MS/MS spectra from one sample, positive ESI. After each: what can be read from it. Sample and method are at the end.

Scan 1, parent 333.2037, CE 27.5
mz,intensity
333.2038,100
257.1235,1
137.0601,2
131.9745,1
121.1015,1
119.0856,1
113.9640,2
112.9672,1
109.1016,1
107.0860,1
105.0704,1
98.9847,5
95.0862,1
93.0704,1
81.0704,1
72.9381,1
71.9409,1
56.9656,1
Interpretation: Ion formula probably C18H30NaO4+. (p = 0.80).
Peak assignments: 81.0704 C6H9+; 93.0704 C7H9+; 95.0862 C7H11+; 105.0704 C8H9+; 107.0860 C8H11+; 109.1016 C8H13+; 119.0856 C9H11+; 121.1015 C9H13+; 137.0601 C8H9O2+; 333.2038 C18H30NaO4+ (precursor)

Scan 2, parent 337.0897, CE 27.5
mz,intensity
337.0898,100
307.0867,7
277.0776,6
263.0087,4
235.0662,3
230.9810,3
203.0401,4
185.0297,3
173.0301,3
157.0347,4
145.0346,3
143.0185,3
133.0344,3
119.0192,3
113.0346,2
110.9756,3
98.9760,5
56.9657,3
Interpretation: Low-mass fragments fit 113.0346 C4H5N2O2+. Formula: undetermined. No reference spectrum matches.

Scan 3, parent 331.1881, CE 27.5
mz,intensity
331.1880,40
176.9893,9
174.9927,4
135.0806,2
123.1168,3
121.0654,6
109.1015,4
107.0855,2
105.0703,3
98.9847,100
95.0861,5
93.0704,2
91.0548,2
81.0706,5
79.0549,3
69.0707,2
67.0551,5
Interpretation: Ion formula probably C18H28NaO4+. (p = 0.78).
Peak assignments: 67.0551 C5H7+; 81.0706 C6H9+; 95.0861 C7H11+; 121.0654 C8H9O+; 331.1880 C18H28NaO4+ (precursor)

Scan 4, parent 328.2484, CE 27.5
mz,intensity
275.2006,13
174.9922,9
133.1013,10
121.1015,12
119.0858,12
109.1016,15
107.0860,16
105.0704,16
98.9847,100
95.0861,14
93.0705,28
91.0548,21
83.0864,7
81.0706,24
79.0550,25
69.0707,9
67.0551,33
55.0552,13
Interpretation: C18H34NO4+; most likely C18H30O4 as [M+NH4]+. No structure assigned. (p = 0.87).
Peak assignments: 55.0552 C4H7+; 67.0551 C5H7+; 69.0707 C5H9+; 79.0550 C6H7+; 81.0706 C6H9+; 83.0864 C6H11+; 91.0548 C7H7+; 93.0705 C7H9+; 95.0861 C7H11+; 105.0704 C8H9+; 107.0860 C8H11+; 109.1016 C8H13+; 119.0858 C9H11+; 121.1015 C9H13+; 133.1013 C10H13+; 275.2006 C18H27O2+

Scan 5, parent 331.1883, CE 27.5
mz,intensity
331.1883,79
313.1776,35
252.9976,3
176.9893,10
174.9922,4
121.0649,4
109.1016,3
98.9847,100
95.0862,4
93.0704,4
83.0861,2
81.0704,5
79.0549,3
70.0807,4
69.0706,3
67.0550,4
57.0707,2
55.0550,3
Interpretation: Ion formula probably C18H28NaO4+. (p = 0.78).
Peak assignments: 67.0550 C5H7+; 81.0704 C6H9+; 93.0704 C7H9+; 313.1776 C18H26NaO3+; 331.1883 C18H28NaO4+ (precursor)

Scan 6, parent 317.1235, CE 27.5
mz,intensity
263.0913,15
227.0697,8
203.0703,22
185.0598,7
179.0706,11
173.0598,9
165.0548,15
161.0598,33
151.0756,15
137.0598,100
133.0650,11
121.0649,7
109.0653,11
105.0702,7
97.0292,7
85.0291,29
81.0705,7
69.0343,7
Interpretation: [M+H]+ of C14H20O8; a weak lead is Hydroxytyrosol 1-O-glucoside, OCC1OC(OCCc2ccc(O)c(O)c2)C(O)C(O)C1O or something close to it. (p = 0.54).
Possible structures for C14H20O8 [M+H]+ (probability): Hydroxytyrosol 1-O-glucoside, OCC1OC(OCCc2ccc(O)c(O)c2)C(O)C(O)C1O: 0.10; other: 0.90
Peak assignments: 69.0343 C4H5O+; 81.0705 C6H9+; 85.0291 C4H5O2+; 97.0292 C5H5O2+; 105.0702 C8H9+; 109.0653 C7H9O+; 121.0649 C8H9O+; 133.0650 C9H9O+; 137.0598 C8H9O2+; 151.0756 C9H11O2+; 161.0598 C10H9O2+; 165.0548 C9H9O3+; 173.0598 C11H9O2+; 179.0706 C10H11O3+; 185.0598 C12H9O2+; 203.0703 C12H11O3+; 263.0913 C14H15O5+

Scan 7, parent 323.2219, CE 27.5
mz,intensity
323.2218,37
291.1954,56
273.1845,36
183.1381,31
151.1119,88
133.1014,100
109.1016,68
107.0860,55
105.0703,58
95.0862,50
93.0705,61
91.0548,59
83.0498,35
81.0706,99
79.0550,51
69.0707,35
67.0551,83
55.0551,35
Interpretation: Tentatively the lipid FA 18:4;O2 methyl ester (C19H30O4, [M+H]+). (p = 0.52).
Peak assignments: 55.0551 C4H7+; 67.0551 C5H7+; 69.0707 C5H9+; 79.0550 C6H7+; 81.0706 C6H9+; 83.0498 C5H7O+; 91.0548 C7H7+; 93.0705 C7H9+; 95.0862 C7H11+; 105.0703 C8H9+; 107.0860 C8H11+; 109.1016 C8H13+; 133.1014 C10H13+; 151.1119 C10H15O+; 183.1381 C11H19O2+; 291.1954 C18H27O3+; 323.2218 C19H31O4+ (precursor)

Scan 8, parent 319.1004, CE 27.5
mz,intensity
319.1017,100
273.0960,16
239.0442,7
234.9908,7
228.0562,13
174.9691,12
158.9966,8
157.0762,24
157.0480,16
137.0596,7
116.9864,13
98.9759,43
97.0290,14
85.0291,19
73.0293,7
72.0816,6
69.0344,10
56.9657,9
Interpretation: Ion formula probably C11H20NaO9+.

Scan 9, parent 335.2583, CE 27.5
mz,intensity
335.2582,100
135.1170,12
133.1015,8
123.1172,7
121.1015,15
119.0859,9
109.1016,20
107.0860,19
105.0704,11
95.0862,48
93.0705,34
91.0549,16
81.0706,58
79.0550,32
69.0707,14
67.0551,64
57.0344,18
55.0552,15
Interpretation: Tentatively the lipid MG 18:3 (C21H36O4, [M+H-H2O]+). (p = 0.60).
Peak assignments: 55.0552 C4H7+; 57.0344 C3H5O+; 67.0551 C5H7+; 69.0707 C5H9+; 79.0550 C6H7+; 81.0706 C6H9+; 91.0549 C7H7+; 93.0705 C7H9+; 95.0862 C7H11+; 105.0704 C8H9+; 107.0860 C8H11+; 109.1016 C8H13+; 119.0859 C9H11+; 121.1015 C9H13+; 123.1172 C9H15+; 133.1015 C10H13+; 135.1170 C10H15+; 335.2582 C21H35O3+ (precursor)

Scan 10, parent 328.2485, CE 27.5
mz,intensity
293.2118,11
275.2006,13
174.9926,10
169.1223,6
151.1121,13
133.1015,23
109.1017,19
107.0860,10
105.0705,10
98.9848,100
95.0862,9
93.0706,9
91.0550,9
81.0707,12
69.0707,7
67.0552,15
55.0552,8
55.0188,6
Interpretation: C18H34NO4+; most likely C18H30O4 as [M+NH4]+. No structure assigned. (p = 0.95).
Peak assignments: 55.0188 C3H3O+; 55.0552 C4H7+; 67.0552 C5H7+; 69.0707 C5H9+; 81.0707 C6H9+; 91.0550 C7H7+; 93.0706 C7H9+; 95.0862 C7H11+; 105.0705 C8H9+; 107.0860 C8H11+; 109.1017 C8H13+; 133.1015 C10H13+; 151.1121 C10H15O+; 169.1223 C10H17O2+; 275.2006 C18H27O2+; 293.2118 C18H29O3+

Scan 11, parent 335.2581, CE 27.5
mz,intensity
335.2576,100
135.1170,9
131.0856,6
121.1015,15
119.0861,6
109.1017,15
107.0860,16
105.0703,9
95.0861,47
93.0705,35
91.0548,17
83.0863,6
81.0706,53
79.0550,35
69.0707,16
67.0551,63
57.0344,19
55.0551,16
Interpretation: Tentatively the lipid MG 18:3 (C21H36O4, [M+H-H2O]+). (p = 0.60).
Peak assignments: 55.0551 C4H7+; 57.0344 C3H5O+; 67.0551 C5H7+; 69.0707 C5H9+; 79.0550 C6H7+; 81.0706 C6H9+; 83.0863 C6H11+; 91.0548 C7H7+; 93.0705 C7H9+; 95.0861 C7H11+; 105.0703 C8H9+; 107.0860 C8H11+; 109.1017 C8H13+; 119.0861 C9H11+; 121.1015 C9H13+; 131.0856 C10H11+; 135.1170 C10H15+; 335.2576 C21H35O3+ (precursor)

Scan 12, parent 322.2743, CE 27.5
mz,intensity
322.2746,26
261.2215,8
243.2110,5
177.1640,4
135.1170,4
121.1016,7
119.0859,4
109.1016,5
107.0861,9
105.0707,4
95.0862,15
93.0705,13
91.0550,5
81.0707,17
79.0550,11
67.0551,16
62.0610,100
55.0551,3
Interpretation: Tentatively the lipid NAE 18:3 (C20H35NO2, [M+H]+). (p = 0.98).
Peak assignments: 62.0610 C2H8NO+; 67.0551 C5H7+; 79.0550 C6H7+; 81.0707 C6H9+; 91.0550 C7H7+; 93.0705 C7H9+; 95.0862 C7H11+; 107.0861 C8H11+; 109.1016 C8H13+; 121.1016 C9H13+; 135.1170 C10H15+; 177.1640 C13H21+; 243.2110 C18H27+; 261.2215 C18H29O+; 322.2746 C20H36NO2+ (precursor)

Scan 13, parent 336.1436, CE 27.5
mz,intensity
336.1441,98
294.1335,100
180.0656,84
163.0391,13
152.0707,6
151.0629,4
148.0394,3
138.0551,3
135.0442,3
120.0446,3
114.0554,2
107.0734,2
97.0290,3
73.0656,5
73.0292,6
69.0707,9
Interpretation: Mass differences fit C2H2O to 294.1335. Low-mass fragments fit 152.0707 C8H10NO2+. Tentative formulas, best first: C17H22NO6+ (score 0.38, explains 78%). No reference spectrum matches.

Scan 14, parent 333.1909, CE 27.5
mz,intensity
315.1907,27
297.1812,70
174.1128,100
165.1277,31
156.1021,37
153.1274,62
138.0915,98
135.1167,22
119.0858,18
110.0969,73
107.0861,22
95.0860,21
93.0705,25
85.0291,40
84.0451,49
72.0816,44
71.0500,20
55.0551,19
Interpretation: Mass differences fit C6H12O6 to 153.1274. Low-mass fragments fit 174.1128 C8H16NO3+, 165.1277 C11H17O+, 156.1021 C8H14NO2+, 153.1274 C10H17O+, 138.0915 C8H12NO+, 135.1167 C10H15+, 119.0858 C9H11+, 110.0969 C7H12N+, 107.0861 C8H11+, 95.0860 C7H11+, 93.0705 C7H9+, 85.0291 C4H5O2+, 84.0451 C4H6NO+. Commonly read as 84.0451 (glutamate or glutamine fragment), though other structures fit. Formula: undetermined. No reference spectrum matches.

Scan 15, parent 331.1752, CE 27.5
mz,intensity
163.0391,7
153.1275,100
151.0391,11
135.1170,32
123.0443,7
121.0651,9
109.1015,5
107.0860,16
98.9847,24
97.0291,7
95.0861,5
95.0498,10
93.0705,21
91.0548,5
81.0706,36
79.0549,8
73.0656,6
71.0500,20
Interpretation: Ion formula probably C16H27O7+. (p = 0.80).
Peak assignments: 71.0500 C4H7O+; 73.0656 C4H9O+; 79.0549 C6H7+; 81.0706 C6H9+; 91.0548 C7H7+; 93.0705 C7H9+; 95.0498 C6H7O+; 95.0861 C7H11+; 97.0291 C5H5O2+; 107.0860 C8H11+; 109.1015 C8H13+; 121.0651 C8H9O+; 123.0443 C7H7O2+; 135.1170 C10H15+; 151.0391 C8H7O3+; 153.1275 C10H17O+; 163.0391 C9H7O3+

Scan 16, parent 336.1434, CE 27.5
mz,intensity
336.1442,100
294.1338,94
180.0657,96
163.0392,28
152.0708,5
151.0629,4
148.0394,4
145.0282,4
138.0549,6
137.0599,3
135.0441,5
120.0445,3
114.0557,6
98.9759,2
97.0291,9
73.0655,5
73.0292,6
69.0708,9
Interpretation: Mass differences fit C2H2O to 294.1338. Low-mass fragments fit 138.0549 C7H8NO2+, 114.0557 C5H8NO2+, 97.0291 C5H5O2+, 73.0655 C4H9O+. Tentative formulas, best first: C17H22NO6+ (score 0.37, explains 86%). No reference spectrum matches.

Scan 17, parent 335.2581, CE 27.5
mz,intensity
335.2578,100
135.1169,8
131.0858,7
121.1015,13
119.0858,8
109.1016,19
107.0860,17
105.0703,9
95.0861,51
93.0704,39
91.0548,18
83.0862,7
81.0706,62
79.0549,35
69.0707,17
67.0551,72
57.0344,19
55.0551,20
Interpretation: Tentatively the lipid MG 18:3 (C21H36O4, [M+H-H2O]+). (p = 0.60).
Peak assignments: 55.0551 C4H7+; 57.0344 C3H5O+; 67.0551 C5H7+; 69.0707 C5H9+; 79.0549 C6H7+; 81.0706 C6H9+; 83.0862 C6H11+; 91.0548 C7H7+; 93.0704 C7H9+; 95.0861 C7H11+; 105.0703 C8H9+; 107.0860 C8H11+; 109.1016 C8H13+; 119.0858 C9H11+; 121.1015 C9H13+; 131.0858 C10H11+; 135.1169 C10H15+; 335.2578 C21H35O3+ (precursor)

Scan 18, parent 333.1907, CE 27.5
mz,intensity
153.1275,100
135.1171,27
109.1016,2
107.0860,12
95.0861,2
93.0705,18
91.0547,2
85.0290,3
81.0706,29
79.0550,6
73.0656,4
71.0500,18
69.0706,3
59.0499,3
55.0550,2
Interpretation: C16H29O7+; most likely C16H28O7 as [M+H]+. No structure assigned. (p = 0.86).
Peak assignments: 71.0500 C4H7O+; 73.0656 C4H9O+; 79.0550 C6H7+; 81.0706 C6H9+; 93.0705 C7H9+; 107.0860 C8H11+; 135.1171 C10H15+; 153.1275 C10H17O+

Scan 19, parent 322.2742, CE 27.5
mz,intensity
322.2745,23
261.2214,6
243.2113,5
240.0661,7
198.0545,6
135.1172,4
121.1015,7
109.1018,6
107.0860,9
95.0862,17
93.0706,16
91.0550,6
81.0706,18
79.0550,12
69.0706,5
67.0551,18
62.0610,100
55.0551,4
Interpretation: Tentatively the lipid NAE 18:3 (C20H35NO2, [M+H]+). (p = 0.96).
Peak assignments: 62.0610 C2H8NO+; 67.0551 C5H7+; 69.0706 C5H9+; 79.0550 C6H7+; 81.0706 C6H9+; 91.0550 C7H7+; 93.0706 C7H9+; 95.0862 C7H11+; 107.0860 C8H11+; 109.1018 C8H13+; 121.1015 C9H13+; 135.1172 C10H15+; 243.2113 C18H27+; 261.2214 C18H29O+; 322.2745 C20H36NO2+ (precursor)

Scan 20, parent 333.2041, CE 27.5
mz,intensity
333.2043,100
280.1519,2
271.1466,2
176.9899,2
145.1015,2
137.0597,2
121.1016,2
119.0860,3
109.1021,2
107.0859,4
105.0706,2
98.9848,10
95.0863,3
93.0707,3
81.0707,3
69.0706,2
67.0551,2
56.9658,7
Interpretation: Ion formula probably C18H30NaO4+. (p = 0.57).
Peak assignments: 67.0551 C5H7+; 69.0706 C5H9+; 81.0707 C6H9+; 93.0707 C7H9+; 95.0863 C7H11+; 105.0706 C8H9+; 107.0859 C8H11+; 109.1021 C8H13+; 119.0860 C9H11+; 121.1016 C9H13+; 137.0597 C8H9O2+; 145.1015 C11H13+; 333.2043 C18H30NaO4+ (precursor)

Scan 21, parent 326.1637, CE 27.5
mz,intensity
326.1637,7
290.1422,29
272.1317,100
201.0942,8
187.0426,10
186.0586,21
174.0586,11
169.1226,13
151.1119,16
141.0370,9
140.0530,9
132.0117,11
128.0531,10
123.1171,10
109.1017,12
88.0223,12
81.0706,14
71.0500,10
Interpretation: Mass differences fit 2 H2O to 290.1422, 3 H2O to 272.1317. Low-mass fragments fit 169.1226 C10H17O2+, 151.1119 C10H15O+, 123.1171 C9H15+, 109.1017 C8H13+, 81.0706 C6H9+. Tentative formulas, best first: C13H28NO6S+ (score 0.17, explains 85%). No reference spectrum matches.

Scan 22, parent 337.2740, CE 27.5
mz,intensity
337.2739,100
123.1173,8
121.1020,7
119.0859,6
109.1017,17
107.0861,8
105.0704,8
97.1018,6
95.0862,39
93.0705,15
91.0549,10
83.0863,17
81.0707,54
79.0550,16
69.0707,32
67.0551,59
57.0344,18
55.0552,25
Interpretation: Likely the lipid MG 18:2 (C21H38O4, [M+H-H2O]+). (p = 0.70).
Peak assignments: 55.0552 C4H7+; 57.0344 C3H5O+; 67.0551 C5H7+; 69.0707 C5H9+; 79.0550 C6H7+; 81.0707 C6H9+; 83.0863 C6H11+; 91.0549 C7H7+; 93.0705 C7H9+; 95.0862 C7H11+; 97.1018 C7H13+; 105.0704 C8H9+; 107.0861 C8H11+; 109.1017 C8H13+; 119.0859 C9H11+; 121.1020 C9H13+; 123.1173 C9H15+; 337.2739 C21H37O3+ (precursor)

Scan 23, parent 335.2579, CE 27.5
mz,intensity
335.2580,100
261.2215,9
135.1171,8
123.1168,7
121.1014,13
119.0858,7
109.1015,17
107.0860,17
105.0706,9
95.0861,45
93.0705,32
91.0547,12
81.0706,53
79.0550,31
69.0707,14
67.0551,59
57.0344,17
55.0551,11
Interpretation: Tentatively the lipid MG 18:3 (C21H36O4, [M+H-H2O]+). (p = 0.60).
Peak assignments: 55.0551 C4H7+; 57.0344 C3H5O+; 67.0551 C5H7+; 69.0707 C5H9+; 79.0550 C6H7+; 81.0706 C6H9+; 91.0547 C7H7+; 93.0705 C7H9+; 95.0861 C7H11+; 105.0706 C8H9+; 107.0860 C8H11+; 109.1015 C8H13+; 119.0858 C9H11+; 121.1014 C9H13+; 123.1168 C9H15+; 135.1171 C10H15+; 261.2215 C18H29O+; 335.2580 C21H35O3+ (precursor)

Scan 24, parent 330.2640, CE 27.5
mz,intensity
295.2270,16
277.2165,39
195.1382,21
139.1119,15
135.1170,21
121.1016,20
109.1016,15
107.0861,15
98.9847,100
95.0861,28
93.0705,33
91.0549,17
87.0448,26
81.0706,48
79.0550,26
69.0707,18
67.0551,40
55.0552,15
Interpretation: C18H36NO4+; most likely C18H32O4 as [M+NH4]+. No structure assigned. (p = 0.93).
Peak assignments: 55.0552 C4H7+; 67.0551 C5H7+; 69.0707 C5H9+; 79.0550 C6H7+; 81.0706 C6H9+; 87.0448 C4H7O2+; 91.0549 C7H7+; 93.0705 C7H9+; 95.0861 C7H11+; 107.0861 C8H11+; 109.1016 C8H13+; 121.1016 C9H13+; 135.1170 C10H15+; 139.1119 C9H15O+; 277.2165 C18H29O2+; 295.2270 C18H31O3+

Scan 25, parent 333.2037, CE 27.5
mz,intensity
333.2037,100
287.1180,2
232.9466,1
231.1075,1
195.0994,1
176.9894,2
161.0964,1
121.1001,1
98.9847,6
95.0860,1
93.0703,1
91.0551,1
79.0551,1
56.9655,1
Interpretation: Ion formula probably C18H30NaO4+. This spectrum alone may not be enough to confirm it. (p = 0.61).
Peak assignments: 79.0551 C6H7+; 91.0551 C7H7+; 93.0703 C7H9+; 95.0860 C7H11+; 161.0964 C11H13O+; 195.0994 C9H16NaO3+; 333.2037 C18H30NaO4+ (precursor)

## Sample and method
Species named by the depositors: Osmanthus fragrans
Acquired on: Q Exactive
Dataset: Reference metabolome of Osmanthus fragrans, several tissues, redundant spectra removed
